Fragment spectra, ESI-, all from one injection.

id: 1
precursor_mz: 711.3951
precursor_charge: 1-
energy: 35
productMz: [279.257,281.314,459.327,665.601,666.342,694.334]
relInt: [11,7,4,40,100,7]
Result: Tentative composition C37H59O13-. A better scan would help confirm this. Much of the strong signal is not assigned to this ion. Eluted at 91.7 min.

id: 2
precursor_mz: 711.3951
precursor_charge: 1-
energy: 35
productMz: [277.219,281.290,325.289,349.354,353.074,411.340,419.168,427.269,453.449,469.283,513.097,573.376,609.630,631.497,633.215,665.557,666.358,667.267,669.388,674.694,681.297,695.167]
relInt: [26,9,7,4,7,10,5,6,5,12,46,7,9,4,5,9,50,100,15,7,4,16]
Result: Tentative composition C37H59O13-. Much of the strong signal is not assigned to this ion. Eluted at 91.7 min.

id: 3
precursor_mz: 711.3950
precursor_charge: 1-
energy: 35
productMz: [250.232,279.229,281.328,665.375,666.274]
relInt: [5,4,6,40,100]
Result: Tentative composition C37H59O13-. A better scan would help confirm this. Much of the strong signal is not assigned to this ion. Eluted at 91.7 min.

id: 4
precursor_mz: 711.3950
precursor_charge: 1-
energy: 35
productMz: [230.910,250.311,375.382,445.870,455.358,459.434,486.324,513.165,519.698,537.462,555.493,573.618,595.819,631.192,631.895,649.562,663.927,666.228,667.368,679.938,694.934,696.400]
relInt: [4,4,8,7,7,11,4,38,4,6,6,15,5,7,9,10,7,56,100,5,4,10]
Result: Tentative composition C37H59O13-. A better scan would help confirm this. Eluted at 91.7 min.

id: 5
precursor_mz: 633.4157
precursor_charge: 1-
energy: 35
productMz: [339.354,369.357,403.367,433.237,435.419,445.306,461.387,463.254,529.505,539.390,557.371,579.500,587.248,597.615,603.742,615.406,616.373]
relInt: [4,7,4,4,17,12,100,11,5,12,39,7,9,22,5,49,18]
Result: Tentative composition C40H57O6-. Eluted at 91.7 min.

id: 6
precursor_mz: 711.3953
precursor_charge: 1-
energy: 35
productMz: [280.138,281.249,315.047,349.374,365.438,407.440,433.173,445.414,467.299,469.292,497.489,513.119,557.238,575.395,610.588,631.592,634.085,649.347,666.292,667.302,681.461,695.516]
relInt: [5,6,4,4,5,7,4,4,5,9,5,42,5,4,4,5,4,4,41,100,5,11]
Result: Tentative composition C37H59O13-. A better scan would help confirm this. Much of the strong signal is not assigned to this ion. Eluted at 91.8 min.

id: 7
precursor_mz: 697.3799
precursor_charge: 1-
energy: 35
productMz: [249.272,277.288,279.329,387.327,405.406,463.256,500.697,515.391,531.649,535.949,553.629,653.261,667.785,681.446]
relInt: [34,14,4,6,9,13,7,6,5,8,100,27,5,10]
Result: Tentative composition C36H57O13-. Much of the strong signal is not assigned to this ion. Eluted at 91.8 min.

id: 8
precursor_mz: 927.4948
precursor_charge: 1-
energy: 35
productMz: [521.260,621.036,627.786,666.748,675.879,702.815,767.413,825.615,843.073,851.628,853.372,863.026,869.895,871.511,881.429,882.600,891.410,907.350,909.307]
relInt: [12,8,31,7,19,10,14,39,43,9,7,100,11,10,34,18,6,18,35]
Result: Tentative composition C47H75O18-. Much of the strong signal is not assigned to this ion. Eluted at 91.9 min.

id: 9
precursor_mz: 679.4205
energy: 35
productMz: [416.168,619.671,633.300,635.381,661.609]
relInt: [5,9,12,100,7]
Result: No confident match or formula. The spectrum may be mixed. Eluted at 91.9 min.

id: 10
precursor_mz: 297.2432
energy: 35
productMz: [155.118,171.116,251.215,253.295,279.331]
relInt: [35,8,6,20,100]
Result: Tentative composition C18H33O3-. Much of the strong signal is not assigned to this ion. Eluted at 92.1 min.

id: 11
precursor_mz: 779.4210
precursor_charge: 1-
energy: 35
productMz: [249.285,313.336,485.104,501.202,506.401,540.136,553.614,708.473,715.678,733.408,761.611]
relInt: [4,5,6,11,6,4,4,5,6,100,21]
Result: Tentative composition C41H63O14-. Eluted at 92.2 min.

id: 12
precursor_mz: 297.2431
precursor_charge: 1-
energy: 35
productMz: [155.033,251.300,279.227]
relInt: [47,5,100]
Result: C18H33O3-; most likely C18H34O3 as [M-H]-. No structure assigned. Much of the strong signal is not assigned to this ion. Eluted at 92.2 min.

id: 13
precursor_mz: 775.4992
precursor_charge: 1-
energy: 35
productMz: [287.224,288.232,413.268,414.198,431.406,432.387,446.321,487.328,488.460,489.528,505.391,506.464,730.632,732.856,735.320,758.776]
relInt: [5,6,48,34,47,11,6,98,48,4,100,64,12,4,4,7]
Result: Tentative composition C44H71O11-. Confidence 0.66. Eluted at 92.3 min.
Peak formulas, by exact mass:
  287.224 = C16H31O4-
  413.268 = C26H37O4-
  414.198 = C31H26O-•
  487.328 = C26H47O8-
  488.460 = C33H60O2-•
  505.391 = C31H53O5-

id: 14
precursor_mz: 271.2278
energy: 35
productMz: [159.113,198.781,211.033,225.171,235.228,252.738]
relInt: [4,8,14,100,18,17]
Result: Tentative composition C16H31O3-. Much of the strong signal is not assigned to this ion. Eluted at 92.4 min.

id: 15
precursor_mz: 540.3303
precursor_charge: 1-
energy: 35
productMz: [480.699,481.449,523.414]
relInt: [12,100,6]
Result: The ion is C25H51NO9P-. A better scan would help confirm this. Much of the strong signal is not assigned to this ion. Eluted at 92.4 min.

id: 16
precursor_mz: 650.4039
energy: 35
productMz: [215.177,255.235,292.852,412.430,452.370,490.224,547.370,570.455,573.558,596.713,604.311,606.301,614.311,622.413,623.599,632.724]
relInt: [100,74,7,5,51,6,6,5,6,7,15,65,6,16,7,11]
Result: Tentative composition C32H61NO10P-. Much of the strong signal is not assigned to this ion. Eluted at 92.5 min.

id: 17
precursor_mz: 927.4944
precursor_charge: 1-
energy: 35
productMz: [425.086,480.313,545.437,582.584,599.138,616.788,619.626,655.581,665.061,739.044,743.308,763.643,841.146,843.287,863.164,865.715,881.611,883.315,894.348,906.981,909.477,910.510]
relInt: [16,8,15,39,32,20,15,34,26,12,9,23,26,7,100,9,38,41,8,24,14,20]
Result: Tentative composition C47H75O18-. Much of the strong signal is not assigned to this ion. Eluted at 92.5 min.

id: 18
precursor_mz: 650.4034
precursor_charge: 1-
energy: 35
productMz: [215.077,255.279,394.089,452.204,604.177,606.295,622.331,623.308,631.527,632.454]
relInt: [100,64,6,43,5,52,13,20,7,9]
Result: Tentative composition C32H61NO10P-. A better scan would help confirm this. Much of the strong signal is not assigned to this ion. Eluted at 92.5 min.

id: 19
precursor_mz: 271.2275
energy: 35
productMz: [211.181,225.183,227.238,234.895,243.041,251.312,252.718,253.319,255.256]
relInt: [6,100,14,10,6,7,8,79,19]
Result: Tentative composition C16H31O3-. Much of the strong signal is not assigned to this ion. Eluted at 92.5 min.

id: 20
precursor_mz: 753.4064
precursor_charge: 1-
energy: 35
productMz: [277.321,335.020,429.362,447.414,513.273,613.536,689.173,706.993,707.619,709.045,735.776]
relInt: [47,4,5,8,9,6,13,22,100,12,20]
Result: Tentative composition C39H61O14-. Much of the strong signal is not assigned to this ion. Eluted at 92.6 min.

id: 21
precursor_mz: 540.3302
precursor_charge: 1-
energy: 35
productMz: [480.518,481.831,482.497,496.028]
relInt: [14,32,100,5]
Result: The ion is C25H51NO9P-. A better scan would help confirm this. Much of the strong signal is not assigned to this ion. Eluted at 92.7 min.

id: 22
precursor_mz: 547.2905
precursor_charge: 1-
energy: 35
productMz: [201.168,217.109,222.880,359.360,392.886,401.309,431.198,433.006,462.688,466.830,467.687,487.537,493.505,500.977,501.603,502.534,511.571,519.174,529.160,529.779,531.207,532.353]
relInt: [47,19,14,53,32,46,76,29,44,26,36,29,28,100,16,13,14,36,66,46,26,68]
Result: Tentative composition C30H43O9-. Much of the strong signal is not assigned to this ion. Eluted at 92.7 min.

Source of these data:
Listed for the study as a whole: Petroselinum crispum, blank sample
MS platform: LTQ-FT (Thermo Fisher Scientific)
This injection: treatment: cultivation shelf grown; tissue: shoot; cultivar: Paramount
Dataset: LC-MS analysis of parsley
Accession: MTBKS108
